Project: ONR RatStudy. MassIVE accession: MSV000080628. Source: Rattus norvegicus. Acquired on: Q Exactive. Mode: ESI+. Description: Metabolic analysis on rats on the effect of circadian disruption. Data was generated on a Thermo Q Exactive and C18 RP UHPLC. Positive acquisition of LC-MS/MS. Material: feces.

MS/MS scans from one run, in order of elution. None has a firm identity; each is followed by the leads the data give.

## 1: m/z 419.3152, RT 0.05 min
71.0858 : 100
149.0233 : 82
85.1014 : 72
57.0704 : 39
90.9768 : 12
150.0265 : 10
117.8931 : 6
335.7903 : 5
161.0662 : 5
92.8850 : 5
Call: Ion C26H43O4+, likely [M+H]+ of C26H42O4; structure open. Class: Benzene and substituted derivatives. (p = 0.97).
Possible structures for C26H42O4 [M+H]+ (probability): Diisononyl phthalate, CC(C)CCCCCCOC(=O)c1ccccc1C(=O)OCCCCCCC(C)C 30%; Bis(3,5,5-trimethylhexyl) phthalate, CC(CCOC(=O)c1ccccc1C(=O)OCCC(C)CC(C)(C)C)CC(C)(C)C 5%; bis(2,4-dimethylheptyl) benzene-1,2-dicarboxylate, CCCC(C)CC(C)COC(=O)c1ccccc1C(=O)OCC(C)CC(C)CCC 3%; other 62%
Peak formulas, by exact mass: m/z 57.0704 C4H9+; m/z 71.0858 C5H11+; m/z 85.1014 C6H13+; m/z 149.0233 C8H5O3+

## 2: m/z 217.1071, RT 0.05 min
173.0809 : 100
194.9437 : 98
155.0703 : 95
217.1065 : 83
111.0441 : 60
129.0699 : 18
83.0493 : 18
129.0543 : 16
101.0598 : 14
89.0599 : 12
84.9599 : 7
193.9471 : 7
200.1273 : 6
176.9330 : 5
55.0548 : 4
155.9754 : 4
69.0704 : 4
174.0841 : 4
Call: Tentatively Lactone G (AA-DEG), O=C1CCCCC(=O)OCCOCCO1 (C10H16O5, [M+H]+). A better scan would help confirm this. (p = 0.58).
Possible structures for C10H16O5 [M+H]+ (probability): Lactone G (AA-DEG), O=C1CCCCC(=O)OCCOCCO1 58%; other 42%
Peak formulas, by exact mass: m/z 55.0548 C4H7+; m/z 69.0704 C5H9+; m/z 83.0493 C5H7O+; m/z 89.0599 C4H9O2+; m/z 101.0598 C5H9O2+; m/z 111.0441 C6H7O2+; m/z 129.0543 C6H9O3+ (C4H8O2 lost); m/z 155.0703 C8H11O3+ (C2H6O2 lost); m/z 173.0809 C8H13O4+ (C2H4O lost); m/z 217.1065 C10H17O5+ (precursor)

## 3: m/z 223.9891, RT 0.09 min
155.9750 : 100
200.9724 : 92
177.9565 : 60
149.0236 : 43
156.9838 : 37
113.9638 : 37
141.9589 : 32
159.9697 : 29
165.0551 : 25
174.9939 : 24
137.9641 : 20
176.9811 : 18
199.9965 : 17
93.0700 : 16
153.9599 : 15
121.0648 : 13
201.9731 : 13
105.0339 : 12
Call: Likely inorganic or metal-containing ion. (p = 0.80)

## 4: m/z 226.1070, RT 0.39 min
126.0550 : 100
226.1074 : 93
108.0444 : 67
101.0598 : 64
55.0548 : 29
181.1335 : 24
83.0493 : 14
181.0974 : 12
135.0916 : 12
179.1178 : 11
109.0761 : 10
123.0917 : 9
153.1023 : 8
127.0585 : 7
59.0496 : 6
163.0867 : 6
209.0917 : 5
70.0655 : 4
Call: Ion C11H16NO4+, likely [M+H]+ of C11H15NO4; structure open. (p = 0.80).
Possible structures for C11H15NO4 [M+H]+ (probability): 5-(3-hydroxy-2-methyl-4-oxo-1-pyridinyl)pentanoic acid, Cc1c(O)c(=O)ccn1CCCCC(=O)O 24%; other 76%
Peak formulas, by exact mass: m/z 55.0548 C4H7+; m/z 59.0496 C3H7O+; m/z 70.0655 C4H8N+; m/z 83.0493 C5H7O+; m/z 101.0598 C5H9O2+; m/z 108.0444 C6H6NO+; m/z 126.0550 C6H8NO2+; m/z 226.1074 C11H16NO4+ (precursor)

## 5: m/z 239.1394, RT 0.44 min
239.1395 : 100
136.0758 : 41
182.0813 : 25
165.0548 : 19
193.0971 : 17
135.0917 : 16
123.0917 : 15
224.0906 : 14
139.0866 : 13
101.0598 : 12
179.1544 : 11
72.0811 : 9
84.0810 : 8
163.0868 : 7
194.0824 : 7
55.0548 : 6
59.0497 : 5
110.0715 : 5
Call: Ion C12H19N2O3+, likely [M+H]+ of C12H18N2O3; structure open. (p = 0.81).
Possible structures for C12H18N2O3 [M+H]+ (probability): NCCCNC(Cc1ccc(O)cc1)C(=O)O 37%; other 63%
Peak formulas, by exact mass: m/z 55.0548 C4H7+; m/z 59.0497 C3H7O+; m/z 72.0811 C4H10N+; m/z 84.0810 C5H10N+; m/z 101.0598 C5H9O2+; m/z 123.0917 C7H11N2+; m/z 135.0917 C8H11N2+; m/z 136.0758 C8H10NO+; m/z 139.0866 C7H11N2O+; m/z 163.0868 C9H11N2O+ (C3H8O2 lost); m/z 165.0548 C9H9O3+ (C3H10N2 lost); m/z 182.0813 C9H12NO3+ (C3H7N lost); m/z 193.0971 C10H13N2O2+ (C2H6O lost); m/z 194.0824 C10H12NO3+ (C2H7N lost); m/z 239.1395 C12H19N2O3+ (precursor)

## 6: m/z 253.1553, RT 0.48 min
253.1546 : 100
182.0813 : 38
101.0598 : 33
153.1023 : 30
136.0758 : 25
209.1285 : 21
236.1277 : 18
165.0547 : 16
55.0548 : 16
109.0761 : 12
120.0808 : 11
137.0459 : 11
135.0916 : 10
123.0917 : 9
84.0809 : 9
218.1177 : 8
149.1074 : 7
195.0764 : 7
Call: Tentative composition C13H21N2O3+. A better scan would help confirm this. (p = 0.81).
Possible structures for C13H20N2O3 [M+H]+ (probability): NCCCCNC(Cc1ccc(O)cc1)C(=O)O 41%; other 59%
Peak formulas, by exact mass: m/z 55.0548 C4H7+; m/z 84.0809 C5H10N+; m/z 101.0598 C5H9O2+; m/z 109.0761 C6H9N2+; m/z 120.0808 C8H10N+; m/z 123.0917 C7H11N2+; m/z 135.0916 C8H11N2+; m/z 136.0758 C8H10NO+; m/z 149.1074 C9H13N2+; m/z 153.1023 C8H13N2O+; m/z 165.0547 C9H9O3+ (C4H12N2 lost); m/z 182.0813 C9H12NO3+ (C4H9N lost); m/z 195.0764 C9H11N2O3+ (C4H10 lost); m/z 209.1285 C11H17N2O2+ (C2H4O lost); m/z 218.1177 C13H16NO2+ (H2O + NH3 lost); m/z 236.1277 C13H18NO3+ (NH3 lost); m/z 253.1546 C13H21N2O3+ (precursor)

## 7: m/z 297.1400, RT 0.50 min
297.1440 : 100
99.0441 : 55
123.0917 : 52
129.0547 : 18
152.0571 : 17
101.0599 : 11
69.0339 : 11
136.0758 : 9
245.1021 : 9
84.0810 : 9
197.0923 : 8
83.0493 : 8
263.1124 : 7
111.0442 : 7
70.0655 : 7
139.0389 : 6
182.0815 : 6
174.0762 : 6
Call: Small ions: 123.0917 C7H11N2+, 84.0810 C5H10N+, 70.0655 C4H8N+, 69.0339 C4H5O+. Often a marker: 84.0810 (lysine or pipecolate immonium); isomers are possible.

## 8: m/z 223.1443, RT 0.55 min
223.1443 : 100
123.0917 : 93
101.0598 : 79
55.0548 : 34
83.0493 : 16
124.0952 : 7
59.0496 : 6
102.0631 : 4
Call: Tentative composition C12H19N2O2+. (p = 0.84).
Peak formulas, by exact mass: m/z 55.0548 C4H7+; m/z 59.0496 C3H7O+; m/z 83.0493 C5H7O+; m/z 101.0598 C5H9O2+; m/z 123.0917 C7H11N2+; m/z 223.1443 C12H19N2O2+ (precursor)

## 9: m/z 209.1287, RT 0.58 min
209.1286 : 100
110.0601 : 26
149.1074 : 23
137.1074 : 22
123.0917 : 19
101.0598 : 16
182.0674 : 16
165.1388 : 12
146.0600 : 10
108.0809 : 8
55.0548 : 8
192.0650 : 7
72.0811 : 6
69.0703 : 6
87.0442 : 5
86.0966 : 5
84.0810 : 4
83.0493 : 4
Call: Tentative composition C11H17N2O2+. (p = 0.78).
Peak formulas, by exact mass: m/z 55.0548 C4H7+; m/z 69.0703 C5H9+; m/z 72.0811 C4H10N+; m/z 83.0493 C5H7O+; m/z 84.0810 C5H10N+; m/z 86.0966 C5H12N+; m/z 87.0442 C4H7O2+; m/z 101.0598 C5H9O2+; m/z 108.0809 C7H10N+; m/z 110.0601 C6H8NO+ (C5H9NO lost); m/z 123.0917 C7H11N2+ (C4H6O2 lost); m/z 137.1074 C8H13N2+ (C3H4O2 lost); m/z 146.0600 C9H8NO+ (C2H9NO lost); m/z 149.1074 C9H13N2+ (C2H4O2 lost); m/z 165.1388 C10H17N2+ (CO2 lost); m/z 209.1286 C11H17N2O2+ (precursor)

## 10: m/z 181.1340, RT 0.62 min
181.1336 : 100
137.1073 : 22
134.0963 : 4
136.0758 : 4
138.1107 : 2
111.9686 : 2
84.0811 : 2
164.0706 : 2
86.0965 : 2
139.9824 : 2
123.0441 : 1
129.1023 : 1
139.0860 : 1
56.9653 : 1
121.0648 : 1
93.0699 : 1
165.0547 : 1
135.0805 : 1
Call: Tentative composition C10H17N2O+. (p = 0.76).
Peak formulas, by exact mass: m/z 84.0811 C5H10N+ (C5H7NO lost); m/z 86.0965 C5H12N+ (C5H5NO lost); m/z 93.0699 C7H9+ (C3H8N2O lost); m/z 121.0648 C8H9O+ (C2H8N2 lost); m/z 129.1023 C6H13N2O+ (C4H4 lost); m/z 134.0963 C9H12N+ (CH5NO lost); m/z 135.0805 C9H11O+ (CH6N2 lost); m/z 136.0758 C8H10NO+ (C2H7N lost); m/z 137.1073 C8H13N2+ (C2H4O lost); m/z 139.0860 C7H11N2O+ (C3H6 lost); m/z 181.1336 C10H17N2O+ (precursor)

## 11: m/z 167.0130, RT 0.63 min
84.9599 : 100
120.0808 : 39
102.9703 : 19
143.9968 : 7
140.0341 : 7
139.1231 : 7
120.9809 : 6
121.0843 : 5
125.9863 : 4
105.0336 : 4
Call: Likely calcium adduct ion: CaC5H7N2O2+. (p = 0.86)

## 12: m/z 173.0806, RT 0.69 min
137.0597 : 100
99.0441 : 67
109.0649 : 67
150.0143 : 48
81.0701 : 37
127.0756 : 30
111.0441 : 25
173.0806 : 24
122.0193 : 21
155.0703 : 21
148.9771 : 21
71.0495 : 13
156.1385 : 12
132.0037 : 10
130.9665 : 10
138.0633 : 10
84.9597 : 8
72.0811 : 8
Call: Ion C8H13O4+, likely [M+H]+ of C8H12O4; structure open. A better scan would help confirm this. (p = 0.76).
Peak formulas, by exact mass: m/z 71.0495 C4H7O+; m/z 81.0701 C6H9+ (C2H4O4 lost); m/z 99.0441 C5H7O2+ (C3H6O2 lost); m/z 109.0649 C7H9O+ (CH2O2 + H2O lost); m/z 111.0441 C6H7O2+ (C2H6O2 lost); m/z 127.0756 C7H11O2+ (CH2O2 lost); m/z 137.0597 C8H9O2+ (2 H2O lost); m/z 155.0703 C8H11O3+ (H2O lost); m/z 173.0806 C8H13O4+ (precursor)

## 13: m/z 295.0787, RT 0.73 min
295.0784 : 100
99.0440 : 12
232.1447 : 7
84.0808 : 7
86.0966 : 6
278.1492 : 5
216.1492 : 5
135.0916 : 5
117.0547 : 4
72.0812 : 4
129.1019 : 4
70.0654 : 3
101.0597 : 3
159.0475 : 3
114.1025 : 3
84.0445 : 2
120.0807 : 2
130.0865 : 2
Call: Small ions: 130.0865 C6H12NO2+, 120.0807 C8H10N+, 117.0547 C5H9O3+, 86.0966 C5H12N+, 84.0808 C5H10N+, 84.0445 C4H6NO+, 72.0812 C4H10N+, 70.0654 C4H8N+. Often a marker: 120.0807 (phenylalanine immonium), 86.0966 (leucine or isoleucine immonium), 84.0808 (lysine or pipecolate immonium); isomers are possible.

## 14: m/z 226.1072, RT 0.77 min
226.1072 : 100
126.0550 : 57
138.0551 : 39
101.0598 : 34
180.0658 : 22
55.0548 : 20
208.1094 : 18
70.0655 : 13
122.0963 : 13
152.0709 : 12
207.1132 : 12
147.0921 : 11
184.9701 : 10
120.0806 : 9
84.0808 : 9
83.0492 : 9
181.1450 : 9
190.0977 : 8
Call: Tentative composition C11H16NO4+. (p = 0.80).
Peak formulas, by exact mass: m/z 55.0548 C4H7+; m/z 70.0655 C4H8N+; m/z 83.0492 C5H7O+; m/z 84.0808 C5H10N+; m/z 101.0598 C5H9O2+; m/z 120.0806 C8H10N+; m/z 122.0963 C8H12N+; m/z 126.0550 C6H8NO2+; m/z 138.0551 C7H8NO2+ (C4H8O2 lost); m/z 152.0709 C8H10NO2+ (C3H6O2 lost); m/z 180.0658 C9H10NO3+ (C2H6O lost); m/z 226.1072 C11H16NO4+ (precursor)

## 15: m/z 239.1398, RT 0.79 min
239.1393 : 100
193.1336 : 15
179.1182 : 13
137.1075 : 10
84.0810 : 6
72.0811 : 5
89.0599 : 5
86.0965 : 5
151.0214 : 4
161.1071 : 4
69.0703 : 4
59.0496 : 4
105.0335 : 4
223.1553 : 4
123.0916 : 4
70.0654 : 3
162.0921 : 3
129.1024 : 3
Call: Ion C12H19N2O3+, likely [M+H]+ of C12H18N2O3; structure open. (p = 0.72).
Peak formulas, by exact mass: m/z 59.0496 C3H7O+; m/z 69.0703 C5H9+; m/z 70.0654 C4H8N+; m/z 72.0811 C4H10N+; m/z 84.0810 C5H10N+; m/z 86.0965 C5H12N+; m/z 105.0335 C7H5O+; m/z 123.0916 C7H11N2+; m/z 129.1024 C6H13N2O+; m/z 137.1075 C8H13N2+; m/z 161.1071 C10H13N2+ (C2H6O3 lost); m/z 162.0921 C10H12NO+ (C2H7NO2 lost); m/z 179.1182 C10H15N2O+ (C2H4O2 lost); m/z 193.1336 C11H17N2O+ (CH2O2 lost); m/z 239.1393 C12H19N2O3+ (precursor)

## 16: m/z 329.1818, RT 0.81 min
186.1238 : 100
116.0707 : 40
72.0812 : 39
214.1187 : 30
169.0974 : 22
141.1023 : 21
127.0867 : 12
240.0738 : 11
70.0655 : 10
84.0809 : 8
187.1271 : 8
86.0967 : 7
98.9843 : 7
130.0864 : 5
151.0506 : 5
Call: [M+H]+ of C14H24N4O5; a weak lead is Asn-Val-Pro, CC(C)C(NC(=O)C(N)CC(N)=O)C(=O)N1CCCC1C(=O)O or something close to it. Class: Carboxylic acids and derivatives. (p = 0.60).
Possible structures for C14H24N4O5 [M+H]+ (probability): Asn-Val-Pro, CC(C)C(NC(=O)C(N)CC(N)=O)C(=O)N1CCCC1C(=O)O 60%; other 40%
Peak formulas, by exact mass: m/z 70.0655 C4H8N+; m/z 72.0812 C4H10N+; m/z 84.0809 C5H10N+; m/z 86.0967 C5H12N+; m/z 116.0707 C5H10NO2+; m/z 127.0867 C6H11N2O+; m/z 130.0864 C6H12NO2+; m/z 141.1023 C7H13N2O+; m/z 151.0506 C7H7N2O2+; m/z 169.0974 C8H13N2O2+; m/z 186.1238 C8H16N3O2+; m/z 214.1187 C9H16N3O3+; m/z 240.0738 C10H12N2O5+•

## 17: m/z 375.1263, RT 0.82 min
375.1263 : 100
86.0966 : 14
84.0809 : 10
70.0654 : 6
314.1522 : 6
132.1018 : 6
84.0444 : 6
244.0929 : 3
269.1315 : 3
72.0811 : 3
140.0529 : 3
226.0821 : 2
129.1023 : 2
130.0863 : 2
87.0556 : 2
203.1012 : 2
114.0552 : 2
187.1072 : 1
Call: Small ions: 114.0552 C5H8NO2+, 87.0556 C3H7N2O+, 86.0966 C5H12N+, 84.0809 C5H10N+, 84.0444 C4H6NO+, 72.0811 C4H10N+, 70.0654 C4H8N+. Often a marker: 86.0966 (leucine or isoleucine immonium), 84.0809 (lysine or pipecolate immonium), 84.0444 (glutamate or glutamine fragment); isomers are possible.

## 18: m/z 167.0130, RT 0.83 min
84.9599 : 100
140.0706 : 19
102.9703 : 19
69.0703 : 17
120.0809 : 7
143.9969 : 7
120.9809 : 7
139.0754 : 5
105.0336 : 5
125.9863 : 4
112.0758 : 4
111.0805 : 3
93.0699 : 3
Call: Likely calcium adduct ion: CaC5H7N2O2+. (p = 0.86)

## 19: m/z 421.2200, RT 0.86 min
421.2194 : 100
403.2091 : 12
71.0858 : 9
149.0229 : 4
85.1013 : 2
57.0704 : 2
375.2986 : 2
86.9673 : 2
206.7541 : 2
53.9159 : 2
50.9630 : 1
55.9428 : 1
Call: Tentative composition C21H34NaO7+. (p = 0.72).
Peak formulas, by exact mass: m/z 57.0704 C4H9+; m/z 71.0858 C5H11+; m/z 85.1013 C6H13+; m/z 149.0229 C8H5O3+; m/z 403.2091 C21H32NaO6+ (H2O lost); m/z 421.2194 C21H34NaO7+ (precursor)

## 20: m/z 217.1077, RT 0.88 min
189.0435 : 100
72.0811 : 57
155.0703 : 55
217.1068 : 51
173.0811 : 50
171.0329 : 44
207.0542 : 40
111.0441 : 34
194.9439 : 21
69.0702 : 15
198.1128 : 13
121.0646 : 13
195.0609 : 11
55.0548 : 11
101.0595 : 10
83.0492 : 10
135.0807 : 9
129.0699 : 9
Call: Tentative composition C10H17O5+. A better scan would help confirm this. Much of the strong signal is not assigned to this ion.

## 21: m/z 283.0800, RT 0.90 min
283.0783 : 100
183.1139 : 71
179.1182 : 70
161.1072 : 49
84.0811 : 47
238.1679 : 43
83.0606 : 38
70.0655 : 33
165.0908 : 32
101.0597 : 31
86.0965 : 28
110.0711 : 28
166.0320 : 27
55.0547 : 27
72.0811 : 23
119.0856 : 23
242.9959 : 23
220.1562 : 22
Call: Tentative composition C16H12NO4+. What was isolated is the M+1 isotope of that ion.

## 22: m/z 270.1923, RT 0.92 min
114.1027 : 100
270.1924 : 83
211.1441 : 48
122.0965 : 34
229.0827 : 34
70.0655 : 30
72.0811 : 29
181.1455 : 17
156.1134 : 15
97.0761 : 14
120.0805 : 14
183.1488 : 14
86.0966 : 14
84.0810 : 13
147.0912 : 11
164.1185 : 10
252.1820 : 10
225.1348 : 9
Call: Tentative composition C12H24N5O2+. (p = 0.69).
Possible structures for C12H23N5O2 [M+H]+ (probability): cyclo(L-Leu-Arg), CC(C)CC1NC(=O)C(CCCNC(=N)N)NC1=O 10%; other 90%
Peak formulas, by exact mass: m/z 70.0655 C4H8N+; m/z 72.0811 C4H10N+; m/z 84.0810 C5H10N+; m/z 86.0966 C5H12N+; m/z 97.0761 C5H9N2+; m/z 114.1027 C5H12N3+; m/z 120.0805 C8H10N+; m/z 122.0965 C8H12N+; m/z 147.0912 C9H11N2+; m/z 156.1134 C7H14N3O+; m/z 164.1185 C9H14N3+; m/z 181.1455 C9H17N4+ (C3H7NO2 lost); m/z 183.1488 C10H19N2O+ (C2H5N3O lost); m/z 211.1441 C11H19N2O2+ (CH5N3 lost); m/z 225.1348 C10H17N4O2+ (C2H7N lost); m/z 252.1820 C12H22N5O+ (H2O lost); m/z 270.1924 C12H24N5O2+ (precursor)

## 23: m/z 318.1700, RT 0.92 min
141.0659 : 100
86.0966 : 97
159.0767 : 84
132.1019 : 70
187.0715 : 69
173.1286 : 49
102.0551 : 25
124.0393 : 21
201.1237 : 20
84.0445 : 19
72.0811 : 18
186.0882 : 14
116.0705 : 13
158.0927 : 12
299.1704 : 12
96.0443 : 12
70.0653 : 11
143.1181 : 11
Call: Small ions: 141.0659 C6H9N2O2+, 116.0705 C5H10NO2+, 102.0551 C4H8NO2+, 86.0966 C5H12N+, 84.0445 C4H6NO+, 72.0811 C4H10N+, 70.0653 C4H8N+. Often a marker: 86.0966 (leucine or isoleucine immonium), 84.0445 (glutamate or glutamine fragment); isomers are possible.

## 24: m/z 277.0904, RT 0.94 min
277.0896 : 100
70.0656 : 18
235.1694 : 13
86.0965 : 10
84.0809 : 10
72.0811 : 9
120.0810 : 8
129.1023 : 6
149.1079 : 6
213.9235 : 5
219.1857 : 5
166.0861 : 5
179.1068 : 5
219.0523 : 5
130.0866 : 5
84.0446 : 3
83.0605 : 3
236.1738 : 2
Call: Small ions: 130.0866 C6H12NO2+, 86.0965 C5H12N+, 84.0809 C5H10N+, 84.0446 C4H6NO+, 83.0605 C4H7N2+, 72.0811 C4H10N+, 70.0656 C4H8N+. Often a marker: 86.0965 (leucine or isoleucine immonium), 84.0809 (lysine or pipecolate immonium), 84.0446 (glutamate or glutamine fragment); isomers are possible.

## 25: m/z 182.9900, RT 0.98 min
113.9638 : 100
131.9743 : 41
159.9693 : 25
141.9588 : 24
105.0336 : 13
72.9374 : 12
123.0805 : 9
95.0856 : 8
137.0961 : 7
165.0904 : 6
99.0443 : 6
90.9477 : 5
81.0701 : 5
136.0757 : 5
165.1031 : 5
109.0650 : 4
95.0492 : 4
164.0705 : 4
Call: Likely inorganic or metal-containing ion. A better scan would help confirm this. (p = 0.78)
